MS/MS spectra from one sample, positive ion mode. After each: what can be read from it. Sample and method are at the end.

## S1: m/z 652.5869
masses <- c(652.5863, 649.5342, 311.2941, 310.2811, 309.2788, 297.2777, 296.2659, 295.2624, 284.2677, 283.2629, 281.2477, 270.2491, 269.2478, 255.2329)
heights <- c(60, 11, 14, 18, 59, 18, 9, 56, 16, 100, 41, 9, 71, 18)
assignment <- c("precursor", NA, "C20H39O2+", NA, "C20H37O2+", "C19H37O2+", NA, "C19H35O2+", NA, "C18H35O2+", "C18H33O2+", NA, "C17H33O2+", "C16H31O2+")
Ion formula probably C40H78NO5+. This ion alone may not settle the call. Confidence 0.73. Retention 681 s.

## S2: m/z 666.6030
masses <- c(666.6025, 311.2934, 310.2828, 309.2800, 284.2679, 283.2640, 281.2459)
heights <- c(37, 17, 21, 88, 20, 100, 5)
assignment <- c("precursor", "C20H39O2+", NA, "C20H37O2+", NA, "C18H35O2+", "C18H33O2+")
C41H80NO5+; most likely C41H80NO5 as [M]+. No structure assigned. Confidence 0.88. Retention 683 s.
Possible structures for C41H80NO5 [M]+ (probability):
  CCCCCCCCC=CCCCCCCCC(=O)OCC[N+](C)(CCO)CCOC(=O)CCCCCCCCCCCCCCC (in silico) (0.20)
  other (0.80)

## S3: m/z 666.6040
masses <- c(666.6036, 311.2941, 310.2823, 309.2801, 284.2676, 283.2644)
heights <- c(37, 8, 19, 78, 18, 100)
assignment <- c("precursor", "C20H39O2+", NA, "C20H37O2+", NA, "C18H35O2+")
C41H80NO5+; most likely C41H80NO5 as [M]+. No structure assigned. Confidence 0.88. Retention 684 s.
Possible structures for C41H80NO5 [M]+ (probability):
  CCCCCCCCC=CCCCCCCCC(=O)OCC[N+](C)(CCO)CCOC(=O)CCCCCCCCCCCCCCC (in silico) (0.20)
  other (0.80)

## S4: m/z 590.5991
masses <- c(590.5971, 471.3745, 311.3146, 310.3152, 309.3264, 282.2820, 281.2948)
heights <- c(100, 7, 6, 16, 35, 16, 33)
Candidate ion formulas, none certain: C38H76N3O+ (score 0.63, explains 73%). The first would be C38H75N3O as [M+H]+. Assuming C38H76N3O+: fragments: 309.3264 C20H41N2+, 282.2820 C18H36NO+, 281.2948 C18H37N2+. Retention 686 s.

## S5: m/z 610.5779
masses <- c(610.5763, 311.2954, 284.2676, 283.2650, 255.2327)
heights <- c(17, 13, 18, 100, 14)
assignment <- c("precursor", "C20H39O2+", NA, "C18H35O2+", "C16H31O2+")
Ion formula probably C38H76NO4+. Confidence 0.82. Retention 691 s.
Possible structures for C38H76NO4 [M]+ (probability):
  bis(2-hexadecanoyloxyethyl)-dimethylazanium, CCCCCCCCCCCCCCCC(=O)OCC[N+](C)(C)CCOC(=O)CCCCCCCCCCCCCCC (0.36)
  other (0.64)

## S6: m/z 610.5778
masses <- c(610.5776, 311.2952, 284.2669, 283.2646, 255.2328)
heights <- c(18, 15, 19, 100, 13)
assignment <- c("precursor", "C20H39O2+", NA, "C18H35O2+", "C16H31O2+")
Ion formula probably C38H76NO4+. Confidence 0.82. Retention 694 s.
Possible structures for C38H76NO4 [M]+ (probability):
  bis(2-hexadecanoyloxyethyl)-dimethylazanium, CCCCCCCCCCCCCCCC(=O)OCC[N+](C)(C)CCOC(=O)CCCCCCCCCCCCCCC (0.36)
  other (0.64)

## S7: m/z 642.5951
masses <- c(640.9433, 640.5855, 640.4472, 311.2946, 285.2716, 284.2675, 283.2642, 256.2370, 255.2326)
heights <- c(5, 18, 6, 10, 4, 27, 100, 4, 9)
Ion formula probably C39H78NO5+. Retention 699 s.

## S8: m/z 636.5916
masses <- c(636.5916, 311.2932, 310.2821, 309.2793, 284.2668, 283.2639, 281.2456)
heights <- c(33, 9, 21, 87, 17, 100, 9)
assignment <- c("precursor", "C20H39O2+", NA, "C20H37O2+", NA, "C18H35O2+", "C18H33O2+")
C40H78NO4+; most likely C40H78NO4 as [M]+. No structure assigned. Likely class: Fatty Acyls. Confidence 0.87. Retention 704 s.
Possible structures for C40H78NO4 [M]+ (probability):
  CCCCCCCCC=CCCCCCCCC(=O)OCC[N+](C)(C)CCOC(=O)CCCCCCCCCCCCCCC (in silico) (0.21)
  other (0.79)

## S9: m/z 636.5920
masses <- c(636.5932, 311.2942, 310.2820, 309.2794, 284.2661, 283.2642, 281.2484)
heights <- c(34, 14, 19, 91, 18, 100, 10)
assignment <- c("precursor", "C20H39O2+", NA, "C20H37O2+", NA, "C18H35O2+", "C18H33O2+")
C40H78NO4+; most likely C40H78NO4 as [M]+. No structure assigned. Likely class: Fatty Acyls. Confidence 0.87. Retention 705 s.
Possible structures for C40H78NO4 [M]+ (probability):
  CCCCCCCCC=CCCCCCCCC(=O)OCC[N+](C)(C)CCOC(=O)CCCCCCCCCCCCCCC (in silico) (0.21)
  other (0.79)

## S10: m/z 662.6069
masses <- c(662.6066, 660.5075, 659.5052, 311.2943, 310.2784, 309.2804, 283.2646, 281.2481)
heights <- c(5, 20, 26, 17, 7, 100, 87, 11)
assignment <- c("precursor", NA, NA, "C20H39O2+", NA, "C20H37O2+", "C18H35O2+", "C18H33O2+")
Tentatively dimethyl-bis[2-[(Z)-octadec-9-enoyl]oxyethyl]azanium, CCCCCCCCC=CCCCCCCCC(=O)OCC[N+](C)(C)CCOC(=O)CCCCCCCC=CCCCCCCCC or a related isomer (C42H80NO4, [M]+). This scan alone may not settle the call. Confidence 0.57. Retention 706 s.
Possible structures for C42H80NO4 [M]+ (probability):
  dimethyl-bis[2-[(Z)-octadec-9-enoyl]oxyethyl]azanium, CCCCCCCCC=CCCCCCCCC(=O)OCC[N+](C)(C)CCOC(=O)CCCCCCCC=CCCCCCCCC (0.57)
  other (0.43)

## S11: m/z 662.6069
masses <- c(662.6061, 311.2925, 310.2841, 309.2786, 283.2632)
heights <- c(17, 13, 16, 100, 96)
assignment <- c("precursor", "C20H39O2+", NA, "C20H37O2+", "C18H35O2+")
Tentatively dimethyl-bis[2-[(Z)-octadec-9-enoyl]oxyethyl]azanium, CCCCCCCCC=CCCCCCCCC(=O)OCC[N+](C)(C)CCOC(=O)CCCCCCCC=CCCCCCCCC or a related isomer (C42H80NO4, [M]+). This scan alone may not settle the call. Confidence 0.58. Retention 708 s.
Possible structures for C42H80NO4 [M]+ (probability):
  dimethyl-bis[2-[(Z)-octadec-9-enoyl]oxyethyl]azanium, CCCCCCCCC=CCCCCCCCC(=O)OCC[N+](C)(C)CCOC(=O)CCCCCCCC=CCCCCCCCC (0.58)
  other (0.42)

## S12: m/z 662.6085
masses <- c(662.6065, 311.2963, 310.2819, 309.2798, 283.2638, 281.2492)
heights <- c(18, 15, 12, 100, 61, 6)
assignment <- c("precursor", "C20H39O2+", NA, "C20H37O2+", "C18H35O2+", "C18H33O2+")
Tentatively dimethyl-bis[2-[(Z)-octadec-9-enoyl]oxyethyl]azanium, CCCCCCCCC=CCCCCCCCC(=O)OCC[N+](C)(C)CCOC(=O)CCCCCCCC=CCCCCCCCC or a related isomer (C42H80NO4, [M]+). This scan alone may not settle the call. Confidence 0.58. Retention 710 s.
Possible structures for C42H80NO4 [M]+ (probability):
  dimethyl-bis[2-[(Z)-octadec-9-enoyl]oxyethyl]azanium, CCCCCCCCC=CCCCCCCCC(=O)OCC[N+](C)(C)CCOC(=O)CCCCCCCC=CCCCCCCCC (0.58)
  other (0.42)

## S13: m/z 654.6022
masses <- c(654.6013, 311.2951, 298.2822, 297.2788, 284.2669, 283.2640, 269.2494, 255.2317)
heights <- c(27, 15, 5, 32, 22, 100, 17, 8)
assignment <- c("precursor", "C20H39O2+", NA, "C19H37O2+", NA, "C18H35O2+", "C17H33O2+", "C16H31O2+")
Ion formula probably C40H80NO5+. Retention 711 s.

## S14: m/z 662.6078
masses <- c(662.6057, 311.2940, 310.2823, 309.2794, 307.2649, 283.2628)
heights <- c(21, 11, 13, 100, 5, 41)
assignment <- c("precursor", "C20H39O2+", NA, "C20H37O2+", "C20H35O2+", "C18H35O2+")
Tentatively dimethyl-bis[2-[(Z)-octadec-9-enoyl]oxyethyl]azanium, CCCCCCCCC=CCCCCCCCC(=O)OCC[N+](C)(C)CCOC(=O)CCCCCCCC=CCCCCCCCC or a related isomer (C42H80NO4, [M]+). This scan alone may not settle the call. Confidence 0.63. Retention 712 s.
Possible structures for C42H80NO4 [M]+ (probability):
  dimethyl-bis[2-[(Z)-octadec-9-enoyl]oxyethyl]azanium, CCCCCCCCC=CCCCCCCCC(=O)OCC[N+](C)(C)CCOC(=O)CCCCCCCC=CCCCCCCCC (0.63)
  other (0.37)

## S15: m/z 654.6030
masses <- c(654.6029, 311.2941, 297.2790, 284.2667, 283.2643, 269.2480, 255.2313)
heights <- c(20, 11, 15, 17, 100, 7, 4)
assignment <- c("precursor", "C20H39O2+", "C19H37O2+", NA, "C18H35O2+", "C17H33O2+", "C16H31O2+")
Ion formula probably C40H80NO5+. Retention 714 s.

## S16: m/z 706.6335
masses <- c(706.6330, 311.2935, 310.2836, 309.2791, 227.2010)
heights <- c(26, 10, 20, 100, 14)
assignment <- c("precursor", "C20H39O2+", NA, "C20H37O2+", "C14H27O2+")
C44H84NO5+; most likely C44H84NO5 as [M]+. No structure assigned. Confidence 0.76. Retention 721 s.
Possible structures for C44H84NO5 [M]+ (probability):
  CCCCCCCCC=CCCCCCCCC(=O)OCC[N+](C)(CCOC(=O)CCCCCCCC=CCCCCCCCC)CC(C)O (0.09)
  CCCCCCCCC=CCCCCCCCC(=O)OCC[N+](C)(CCOC)CCOC(=O)CCCCCCCC=CCCCCCCCC (in silico) (0.04)
  CCCCCCCCC=CCCCCCCCC(=O)OCC[N+](C)(CCCO)CCOC(=O)CCCCCCCC=CCCCCCCCC (in silico) (0.04)
  other (0.83)

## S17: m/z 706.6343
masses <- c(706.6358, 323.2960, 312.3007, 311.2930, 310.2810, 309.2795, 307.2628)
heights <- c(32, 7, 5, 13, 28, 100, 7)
assignment <- c("precursor", "C21H39O2+", NA, "C20H39O2+", NA, "C20H37O2+", "C20H35O2+")
C44H84NO5+; most likely C44H84NO5 as [M]+. No structure assigned. Confidence 0.76. Retention 722 s.
Possible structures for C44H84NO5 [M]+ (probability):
  CCCCCCCCC=CCCCCCCCC(=O)OCC[N+](C)(CCOC(=O)CCCCCCCC=CCCCCCCCC)CC(C)O (0.09)
  CCCCCCCCC=CCCCCCCCC(=O)OCC[N+](C)(CCOC)CCOC(=O)CCCCCCCC=CCCCCCCCC (in silico) (0.04)
  CCCCCCCCC=CCCCCCCCC(=O)OCC[N+](C)(CCCO)CCOC(=O)CCCCCCCC=CCCCCCCCC (in silico) (0.04)
  other (0.83)

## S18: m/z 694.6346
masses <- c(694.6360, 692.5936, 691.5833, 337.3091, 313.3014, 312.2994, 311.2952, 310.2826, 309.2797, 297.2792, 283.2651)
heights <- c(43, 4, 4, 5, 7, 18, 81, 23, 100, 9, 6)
assignment <- c("precursor", NA, NA, "C22H41O2+", NA, NA, "C20H39O2+", NA, "C20H37O2+", "C19H37O2+", "C18H35O2+")
Ion formula probably C43H84NO5+. Confidence 0.59. Retention 730 s.
Possible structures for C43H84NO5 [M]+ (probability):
  CCCCCCCCC=CCCCCCCCC(=O)OCC[N+](C)(CCO)CCOC(=O)CCCCCCCCCCCCCCCCC (0.48)
  other (0.52)

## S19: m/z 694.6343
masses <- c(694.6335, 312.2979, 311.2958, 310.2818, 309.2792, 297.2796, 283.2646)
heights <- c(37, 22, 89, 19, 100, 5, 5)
assignment <- c("precursor", NA, "C20H39O2+", NA, "C20H37O2+", "C19H37O2+", "C18H35O2+")
Ion formula probably C43H84NO5+. Confidence 0.59. Retention 731 s.
Possible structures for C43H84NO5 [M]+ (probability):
  CCCCCCCCC=CCCCCCCCC(=O)OCC[N+](C)(CCO)CCOC(=O)CCCCCCCCCCCCCCCCC (0.48)
  other (0.52)

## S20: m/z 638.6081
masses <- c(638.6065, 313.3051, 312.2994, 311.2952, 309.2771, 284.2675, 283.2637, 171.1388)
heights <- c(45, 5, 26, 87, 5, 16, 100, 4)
assignment <- c("precursor", NA, NA, "C20H39O2+", "C20H37O2+", NA, "C18H35O2+", "C10H19O2+")
Ion formula probably C40H80NO4+. Confidence 0.85. Retention 739 s.

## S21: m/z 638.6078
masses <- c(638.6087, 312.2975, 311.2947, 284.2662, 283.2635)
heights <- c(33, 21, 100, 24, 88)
assignment <- c("precursor", NA, "C20H39O2+", NA, "C18H35O2+")
Ion formula probably C40H80NO4+. Confidence 0.85. Retention 741 s.

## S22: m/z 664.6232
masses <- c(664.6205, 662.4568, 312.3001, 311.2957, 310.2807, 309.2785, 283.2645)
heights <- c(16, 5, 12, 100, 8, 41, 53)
assignment <- c("precursor", NA, NA, "C20H39O2+", NA, "C20H37O2+", "C18H35O2+")
C42H82NO4+; most likely C42H82NO4 as [M]+. No structure assigned. This scan alone may not settle the call. Confidence 0.70. Retention 744 s.
Possible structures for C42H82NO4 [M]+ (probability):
  CCCCCCCCC=CCCCCCCCC(=O)OCC[N+](C)(C)CCOC(=O)CCCCCCCCCCCCCCCCC (in silico) (0.10)
  other (0.90)

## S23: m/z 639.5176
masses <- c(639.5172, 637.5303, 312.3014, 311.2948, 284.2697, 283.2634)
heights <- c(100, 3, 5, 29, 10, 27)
Candidate ion formulas, none certain: C38H71O7+ (score 0.26, explains 90%); C45H67O2+ (score 0.08, explains 90%). Retention 798 s.

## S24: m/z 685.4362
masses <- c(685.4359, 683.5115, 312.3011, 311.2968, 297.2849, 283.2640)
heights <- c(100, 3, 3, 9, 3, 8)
The ion is C42H63NaO4P+. This ion alone may not settle the call. Retention 802 s.

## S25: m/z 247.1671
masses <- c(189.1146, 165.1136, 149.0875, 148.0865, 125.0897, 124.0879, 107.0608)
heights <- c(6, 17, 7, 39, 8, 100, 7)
assignment <- c("C10H13N4+ loss of C2H6N2", "C8H13N4+ loss of C4H6N2", NA, "C8H10N3+ loss of C4H9N3", NA, "C6H10N3+", "C6H7N2+")
Ion formula probably C12H19N6+. Confidence 0.74. Retention 849 s.

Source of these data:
Study organism: Homo sapiens
MS platform: maXis
Preparation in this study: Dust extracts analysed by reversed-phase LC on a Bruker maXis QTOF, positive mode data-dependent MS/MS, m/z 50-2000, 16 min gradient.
Health: no asthma
Material: child mattress dust
Title: Mattress Dust
Tags: asthma
